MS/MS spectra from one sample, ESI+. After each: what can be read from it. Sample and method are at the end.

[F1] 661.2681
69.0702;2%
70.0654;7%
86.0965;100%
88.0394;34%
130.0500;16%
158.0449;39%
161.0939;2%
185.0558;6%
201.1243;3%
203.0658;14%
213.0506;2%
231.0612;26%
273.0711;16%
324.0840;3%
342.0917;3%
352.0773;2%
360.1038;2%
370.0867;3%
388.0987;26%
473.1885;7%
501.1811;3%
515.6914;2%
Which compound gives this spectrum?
Small ions: 158.0449 C6H8NO4+, 130.0500 C5H8NO3+, 88.0394 C3H6NO2+, 86.0965 C5H12N+, 70.0654 C4H8N+. Formula: undetermined. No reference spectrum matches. Elutes at 143 s.

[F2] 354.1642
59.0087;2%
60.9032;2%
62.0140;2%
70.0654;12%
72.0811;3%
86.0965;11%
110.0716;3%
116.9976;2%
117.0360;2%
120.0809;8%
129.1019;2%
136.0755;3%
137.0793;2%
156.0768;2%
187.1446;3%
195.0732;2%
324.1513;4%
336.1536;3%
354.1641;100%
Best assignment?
Losses from the precursor: H2O to 336.1536. Small ions: 156.0768 C6H10N3O2+, 136.0755 C8H10NO+, 120.0809 C8H10N+, 110.0716 C5H8N3+, 86.0965 C5H12N+, 72.0811 C4H10N+, 70.0654 C4H8N+. Formula: undetermined. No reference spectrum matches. Elutes at 146 s.

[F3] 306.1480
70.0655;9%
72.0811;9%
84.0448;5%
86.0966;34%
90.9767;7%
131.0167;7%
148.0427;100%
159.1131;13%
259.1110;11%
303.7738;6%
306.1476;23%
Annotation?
Small ions: 159.1131 C7H15N2O2+, 86.0966 C5H12N+, 84.0448 C4H6NO+, 72.0811 C4H10N+, 70.0655 C4H8N+. Tentative formulas, best first: C12H24N3O4S+ (87% of fragment height). Top candidate: [M+H]+ of C12H23N3O4S. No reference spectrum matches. Elutes at 165 s.

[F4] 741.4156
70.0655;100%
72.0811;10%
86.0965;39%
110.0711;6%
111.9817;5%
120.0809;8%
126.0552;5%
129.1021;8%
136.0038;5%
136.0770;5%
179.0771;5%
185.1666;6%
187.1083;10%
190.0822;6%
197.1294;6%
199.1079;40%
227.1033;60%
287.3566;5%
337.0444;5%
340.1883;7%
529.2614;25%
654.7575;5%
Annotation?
Ion C33H57N8O11+, likely [M+H]+ of C33H56N8O11; structure open. Elutes at 172 s.

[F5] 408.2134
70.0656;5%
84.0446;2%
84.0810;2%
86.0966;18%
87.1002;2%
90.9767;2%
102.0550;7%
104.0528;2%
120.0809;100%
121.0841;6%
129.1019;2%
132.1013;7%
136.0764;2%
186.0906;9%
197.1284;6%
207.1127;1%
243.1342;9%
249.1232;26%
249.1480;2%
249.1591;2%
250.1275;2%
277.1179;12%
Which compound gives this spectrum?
Tentatively Glu-Ile-Phe, CCC(C)C(NC(=O)C(N)CCC(=O)O)C(=O)NC(Cc1ccccc1)C(=O)O or a related isomer (C20H29N3O6, [M+H]+). Elutes at 186 s.
Structure candidates for C20H29N3O6 [M+H]+, most likely first: 10% Glu-Phe-Ile, CCC(C)C(NC(=O)C(Cc1ccccc1)NC(=O)C(N)CCC(=O)O)C(=O)O; 7% Glu-Ile-Phe, CCC(C)C(NC(=O)C(N)CCC(=O)O)C(=O)NC(Cc1ccccc1)C(=O)O; 83% none of these

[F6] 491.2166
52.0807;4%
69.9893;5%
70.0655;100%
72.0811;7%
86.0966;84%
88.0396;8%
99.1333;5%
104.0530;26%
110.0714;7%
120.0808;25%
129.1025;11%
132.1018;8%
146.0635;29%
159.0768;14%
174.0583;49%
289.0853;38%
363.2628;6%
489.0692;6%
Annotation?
Small ions: 159.0768 C6H11N2O3+, 132.1018 C6H14NO2+, 129.1025 C6H13N2O+, 120.0808 C8H10N+, 88.0396 C3H6NO2+, 86.0966 C5H12N+, 72.0811 C4H10N+, 70.0655 C4H8N+. Tentative formulas, best first: C20H35N4O8S+ (85% of fragment height). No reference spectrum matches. Elutes at 190 s.

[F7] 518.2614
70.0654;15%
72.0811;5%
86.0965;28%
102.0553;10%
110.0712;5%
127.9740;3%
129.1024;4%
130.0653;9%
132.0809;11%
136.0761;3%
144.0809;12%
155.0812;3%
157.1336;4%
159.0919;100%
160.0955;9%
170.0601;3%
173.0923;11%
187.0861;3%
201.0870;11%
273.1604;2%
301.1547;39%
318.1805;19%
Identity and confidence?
Small ions: 173.0923 C7H13N2O3+, 159.0919 C10H11N2+, 144.0809 C10H10N+, 132.0809 C9H10N+, 130.0653 C9H8N+, 102.0553 C4H8NO2+, 86.0965 C5H12N+, 70.0654 C4H8N+. Tentative formulas, best first: C25H36N5O7+ (100% of fragment height). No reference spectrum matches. Elutes at 192 s.

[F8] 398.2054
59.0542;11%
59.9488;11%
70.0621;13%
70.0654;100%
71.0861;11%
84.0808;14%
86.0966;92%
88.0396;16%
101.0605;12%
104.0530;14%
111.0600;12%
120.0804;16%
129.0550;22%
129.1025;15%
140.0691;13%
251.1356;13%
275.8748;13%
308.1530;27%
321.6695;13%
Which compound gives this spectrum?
Small ions: 129.1025 C6H13N2O+, 129.0550 C6H9O3+, 120.0804 C8H10N+, 88.0396 C3H6NO2+, 86.0966 C5H12N+, 84.0808 C5H10N+, 71.0861 C5H11+, 70.0654 C4H8N+. Formula: undetermined. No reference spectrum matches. Elutes at 196 s.

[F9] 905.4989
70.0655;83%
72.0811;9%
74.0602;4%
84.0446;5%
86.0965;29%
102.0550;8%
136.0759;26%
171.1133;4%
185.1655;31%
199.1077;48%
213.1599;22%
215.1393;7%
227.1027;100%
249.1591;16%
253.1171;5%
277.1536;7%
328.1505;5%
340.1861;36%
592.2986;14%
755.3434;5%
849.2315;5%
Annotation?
Small ions: 136.0759 C8H10NO+, 102.0550 C4H8NO2+, 86.0965 C5H12N+, 72.0811 C4H10N+, 70.0655 C4H8N+. Formula: undetermined. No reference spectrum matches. Elutes at 197 s.

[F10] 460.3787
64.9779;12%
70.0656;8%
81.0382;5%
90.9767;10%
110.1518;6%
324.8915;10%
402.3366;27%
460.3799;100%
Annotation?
Ion C29H50NO3+, likely [M+H]+ of C29H49NO3; structure open. Elutes at 234 s.

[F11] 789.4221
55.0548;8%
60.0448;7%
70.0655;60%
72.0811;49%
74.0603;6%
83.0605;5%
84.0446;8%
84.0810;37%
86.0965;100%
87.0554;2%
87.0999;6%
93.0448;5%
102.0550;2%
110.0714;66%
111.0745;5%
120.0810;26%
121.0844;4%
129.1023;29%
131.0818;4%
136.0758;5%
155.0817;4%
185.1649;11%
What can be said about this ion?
Small ions: 129.1023 C6H13N2O+, 120.0810 C8H10N+, 110.0714 C5H8N3+, 86.0965 C5H12N+, 84.0810 C5H10N+, 72.0811 C4H10N+, 70.0655 C4H8N+, 55.0548 C4H7+. Formula: undetermined. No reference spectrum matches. Elutes at 263 s.

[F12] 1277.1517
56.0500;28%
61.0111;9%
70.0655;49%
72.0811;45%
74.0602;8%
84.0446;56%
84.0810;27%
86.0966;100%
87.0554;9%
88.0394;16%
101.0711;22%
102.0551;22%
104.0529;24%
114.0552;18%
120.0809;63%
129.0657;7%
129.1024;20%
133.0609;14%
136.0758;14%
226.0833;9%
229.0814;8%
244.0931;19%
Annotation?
Small ions: 120.0809 C8H10N+, 101.0711 C4H9N2O+, 86.0966 C5H12N+, 84.0810 C5H10N+, 84.0446 C4H6NO+, 72.0811 C4H10N+, 70.0655 C4H8N+, 56.0500 C3H6N+. Formula: undetermined. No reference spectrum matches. Elutes at 286 s.

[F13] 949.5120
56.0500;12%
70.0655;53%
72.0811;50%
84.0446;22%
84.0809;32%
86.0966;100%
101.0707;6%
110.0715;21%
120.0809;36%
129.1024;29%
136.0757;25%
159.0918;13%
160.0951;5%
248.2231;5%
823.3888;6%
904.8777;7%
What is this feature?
Small ions: 136.0757 C8H10NO+, 129.1024 C6H13N2O+, 120.0809 C8H10N+, 86.0966 C5H12N+, 84.0809 C5H10N+, 84.0446 C4H6NO+, 72.0811 C4H10N+, 70.0655 C4H8N+. Formula: undetermined. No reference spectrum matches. Elutes at 292 s.

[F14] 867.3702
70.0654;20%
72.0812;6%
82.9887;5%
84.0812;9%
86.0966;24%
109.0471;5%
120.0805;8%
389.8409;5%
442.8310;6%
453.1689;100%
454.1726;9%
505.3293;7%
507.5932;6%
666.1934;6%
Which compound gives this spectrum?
Small ions: 120.0805 C8H10N+, 86.0966 C5H12N+, 84.0812 C5H10N+, 72.0812 C4H10N+, 70.0654 C4H8N+. Formula: undetermined. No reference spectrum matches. Elutes at 332 s.

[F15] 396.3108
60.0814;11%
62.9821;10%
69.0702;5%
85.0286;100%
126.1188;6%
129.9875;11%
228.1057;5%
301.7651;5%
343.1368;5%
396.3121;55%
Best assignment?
Ion formula C23H42NO4+; adduct and structure open. This scan alone may not settle the call. Elutes at 350 s.

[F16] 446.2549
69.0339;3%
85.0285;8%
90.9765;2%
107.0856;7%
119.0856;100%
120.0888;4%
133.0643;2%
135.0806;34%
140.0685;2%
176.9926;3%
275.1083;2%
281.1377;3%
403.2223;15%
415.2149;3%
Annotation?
Ion C25H36NO6+, likely [M+NH4]+ of C25H32O6; structure open. Elutes at 363 s.
Structure candidates for C25H32O6 [M+NH4]+, most likely first: 13% Cc1ccc(C2OC(C(O)CO)C3OC(c4ccc(C)c(C)c4)OC(C)C3O2)cc1C; 9% Cc1ccc(C2OC3COC(c4ccc(C(C)C)cc4)OC3C(C(O)CO)O2)cc1C; 5% Cc1ccc(C2OCC3OC(c4ccc(C(C)C)cc4)OC(C(O)CO)C3O2)cc1C; 73% none of these

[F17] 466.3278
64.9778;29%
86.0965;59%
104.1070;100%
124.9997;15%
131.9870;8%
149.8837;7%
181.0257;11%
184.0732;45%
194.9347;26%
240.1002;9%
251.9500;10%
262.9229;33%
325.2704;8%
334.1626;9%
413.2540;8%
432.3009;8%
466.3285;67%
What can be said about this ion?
A weak lead: LPC O-15:1, C23H48NO6P, [M+H]+. Elutes at 367 s.

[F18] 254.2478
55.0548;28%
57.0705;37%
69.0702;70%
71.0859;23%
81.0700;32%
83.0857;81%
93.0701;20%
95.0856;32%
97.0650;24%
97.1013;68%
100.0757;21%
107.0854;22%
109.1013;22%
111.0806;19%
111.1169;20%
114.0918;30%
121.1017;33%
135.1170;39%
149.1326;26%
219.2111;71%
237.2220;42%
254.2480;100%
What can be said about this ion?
Losses from the precursor: NH3 to 237.2220, H2O + NH3 to 219.2111. Ion C16H32NO+, likely [M+H]+ of C16H31NO; structure open. Likely class: Fatty Acyls. Elutes at 420 s.
